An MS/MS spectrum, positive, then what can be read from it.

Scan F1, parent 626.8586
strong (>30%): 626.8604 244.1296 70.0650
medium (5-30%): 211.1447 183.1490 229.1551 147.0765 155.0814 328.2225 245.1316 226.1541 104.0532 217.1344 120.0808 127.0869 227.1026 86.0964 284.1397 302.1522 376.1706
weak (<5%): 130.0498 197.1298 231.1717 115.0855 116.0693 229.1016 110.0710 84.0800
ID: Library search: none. Formula: undetermined. Low-mass fragments fit 155.0814 C7H11N2O2+, 147.0765 C5H11N2O3+, 130.0498 C5H8NO3+, 86.0964 C5H12N+, 70.0650 C4H8N+. Commonly read as 70.0650 (proline immonium), though other structures fit. Observed at 366 s.

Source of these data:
Organism: Burkholderia
Instrument: impact
Preparation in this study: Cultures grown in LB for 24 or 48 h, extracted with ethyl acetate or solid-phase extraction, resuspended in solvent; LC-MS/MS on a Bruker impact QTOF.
Medium: LB
Strain: Burkholderia multivorans CF-2
Extract: solid-phase extraction
Time: 24 h
Data set: Burkholderia trimethoprim LB
